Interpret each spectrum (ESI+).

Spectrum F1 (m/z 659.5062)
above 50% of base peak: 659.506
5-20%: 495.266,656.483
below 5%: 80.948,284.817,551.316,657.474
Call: Reads as inorganic or metal-containing ion. This scan alone may not settle the call. RT 583 s.

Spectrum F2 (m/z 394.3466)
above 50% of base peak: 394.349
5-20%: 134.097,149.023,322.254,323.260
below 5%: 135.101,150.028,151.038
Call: Tentatively DODPA, CC(C)(C)CC(C)(C)c1ccc(Nc2ccc(C(C)(C)CC(C)(C)C)cc2)cc1 (C28H43N, [M+H]+). RT 592 s.
Ranked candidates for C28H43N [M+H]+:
DODPA, CC(C)(C)CC(C)(C)c1ccc(Nc2ccc(C(C)(C)CC(C)(C)C)cc2)cc1 67%
CCCCCC(C)(C)c1ccc(Nc2ccc(C(C)(C)CCCCC)cc2)cc1 12%
CCC(C)(C)C(C)(C)c1ccc(Nc2ccc(C(C)(C)C(C)(C)CC)cc2)cc1 4%
other 17%
Peak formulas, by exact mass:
134.097 C9H12N+
322.254 C23H32N+
323.260 C23H33N+•
394.349 C28H44N+ (precursor)

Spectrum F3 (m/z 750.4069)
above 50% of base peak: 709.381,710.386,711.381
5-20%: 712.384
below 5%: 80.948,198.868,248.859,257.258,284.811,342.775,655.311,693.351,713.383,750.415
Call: Ranked ion formulas (unconfirmed): C39H60NO13+ (64% of fragment height). RT 600 s.

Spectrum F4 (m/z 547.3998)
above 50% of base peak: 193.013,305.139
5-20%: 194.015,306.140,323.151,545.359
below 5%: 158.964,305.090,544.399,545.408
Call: C33H55O6+; most likely C33H54O6 as [M+H]+. No structure assigned. RT 641 s.
Ranked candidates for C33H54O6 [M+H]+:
Tris(2-ethylhexyl)trimellitate, CCCCC(CC)COC(=O)c1ccc(C(=O)OCC(CC)CCCC)c(C(=O)OCC(CC)CCCC)c1 27%
trioctyl benzene-1,2,4-tricarboxylate, CCCCCCCCOC(=O)c1ccc(C(=O)OCCCCCCCC)c(C(=O)OCCCCCCCC)c1 19%
tris(6-methylheptyl) benzene-1,2,4-tricarboxylate, CC(C)CCCCCOC(=O)c1ccc(C(=O)OCCCCCC(C)C)c(C(=O)OCCCCCC(C)C)c1 5%
trioctan-2-yl benzene-1,2,4-tricarboxylate, CCCCCCC(C)OC(=O)c1ccc(C(=O)OC(C)CCCCCC)c(C(=O)OC(C)CCCCCC)c1 4%
other 45%
Peak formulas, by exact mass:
193.013 C9H5O5+
305.139 C17H21O5+

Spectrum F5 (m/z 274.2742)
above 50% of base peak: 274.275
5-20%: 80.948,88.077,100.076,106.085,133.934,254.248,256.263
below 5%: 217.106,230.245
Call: Composition C16H36NO2+; not identified further. RT 664 s.

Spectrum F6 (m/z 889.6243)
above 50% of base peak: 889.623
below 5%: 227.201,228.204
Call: Best ion formula, uncertain: C46H90NaO14+. This scan alone may not settle the call. RT 583 s.
Ranked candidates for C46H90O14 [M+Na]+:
CCCCCCCCCCCC(=O)OCCOCCOCCOCCOCCOCCOCCOCCOCCOCCOCCOC(=O)CCCCCCCCCCC 29%
other 71%
Peak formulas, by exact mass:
227.201 C14H27O2+
889.623 C46H90NaO14+ (precursor)

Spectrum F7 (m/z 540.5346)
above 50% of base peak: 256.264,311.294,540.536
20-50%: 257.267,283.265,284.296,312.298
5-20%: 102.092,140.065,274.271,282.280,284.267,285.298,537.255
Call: Composition C34H70NO3+; not identified further. This scan alone may not settle the call. RT 632 s.
Peak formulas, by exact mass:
102.092 C5H12NO+
256.264 C16H34NO+
282.280 C18H36NO+
284.296 C18H38NO+
311.294 C20H39O2+
540.536 C34H70NO3+ (precursor)

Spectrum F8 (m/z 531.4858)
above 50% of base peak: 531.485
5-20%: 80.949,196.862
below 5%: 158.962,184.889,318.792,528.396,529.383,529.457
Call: Composition C32H64N2NaO2+; not identified further. Another ion of the same compound would help confirm this. RT 646 s.

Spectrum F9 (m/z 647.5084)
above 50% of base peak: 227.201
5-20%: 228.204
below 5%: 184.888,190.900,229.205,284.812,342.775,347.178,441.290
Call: C36H71O9+; most likely C36H70O9 as [M+H]+. No structure assigned. RT 596 s.
Ranked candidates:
CCCCCCCCCCCC(=O)OCCOCCOCCOCCOCCOCCOC(=O)CCCCCCCCCCC as [M+H]+ 25%
CCCCCCCCCCCC(=O)OCCOCCOCCOCCOCCOCCOCCOCCOCCCCCCCC as [M+H-H2O]+ 5%
other 70%
Peak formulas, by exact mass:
227.201 C14H27O2+

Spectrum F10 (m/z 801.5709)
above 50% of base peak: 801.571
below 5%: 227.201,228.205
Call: [M+Na]+ of C42H82O12; a weak lead is CCCCCCCCCCCC(=O)OCCOCCOCCOCCOCCOCCOCCOCCOCCOC(=O)CCCCCCCCCCC or something close to it. Another ion of the same compound would help confirm this. RT 588 s.
Peak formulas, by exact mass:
227.201 C14H27O2+
801.571 C42H82NaO12+ (precursor)

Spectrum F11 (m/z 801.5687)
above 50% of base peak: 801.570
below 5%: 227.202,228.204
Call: [M+Na]+ of C42H82O12; a weak lead is CCCCCCCCCCCC(=O)OCCOCCOCCOCCOCCOCCOCCOCCOCCOC(=O)CCCCCCCCCCC or something close to it. Another ion of the same compound would help confirm this. RT 587 s.
Peak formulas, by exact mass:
227.202 C14H27O2+
801.570 C42H82NaO12+ (precursor)

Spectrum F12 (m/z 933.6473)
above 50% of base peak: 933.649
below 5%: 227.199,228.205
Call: Best ion formula, uncertain: C48H94NaO15+. Another ion of the same compound would help confirm this. RT 580 s.

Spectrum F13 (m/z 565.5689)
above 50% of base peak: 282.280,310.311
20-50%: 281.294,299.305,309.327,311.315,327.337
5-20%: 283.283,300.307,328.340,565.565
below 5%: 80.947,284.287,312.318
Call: [M+H]+ of C36H72N2O2; probably N-[2-(hexadecanoylamino)ethyl]octadecanamide, CCCCCCCCCCCCCCCCCC(=O)NCCNC(=O)CCCCCCCCCCCCCCC or a near isomer. Likely class: Fatty Acyls. RT 622 s.
Ranked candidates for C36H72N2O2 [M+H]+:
N-[2-(hexadecanoylamino)ethyl]octadecanamide, CCCCCCCCCCCCCCCCCC(=O)NCCNC(=O)CCCCCCCCCCCCCCC 73%
other 27%
Peak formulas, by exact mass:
282.280 C18H36NO+
299.305 C18H39N2O+
309.327 C20H41N2+
310.311 C20H40NO+
327.337 C20H43N2O+
565.565 C36H73N2O2+ (precursor)

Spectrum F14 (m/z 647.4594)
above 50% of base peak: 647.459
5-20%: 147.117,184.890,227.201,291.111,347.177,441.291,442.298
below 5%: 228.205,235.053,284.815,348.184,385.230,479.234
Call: C42H64O3P+; most likely C42H63O3P as [M+H]+. No structure assigned. RT 598 s.

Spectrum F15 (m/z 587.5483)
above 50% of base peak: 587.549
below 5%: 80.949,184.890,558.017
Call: Reads as inorganic or metal-containing ion. This scan alone may not settle the call. RT 622 s.

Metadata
Source given for the study: Marine Sediment
MS platform: impact
Extract: 50% methanol
Method: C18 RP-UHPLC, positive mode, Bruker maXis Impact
Material: marine reef sediment
Title: SEED Sediment Samples Dec 2018
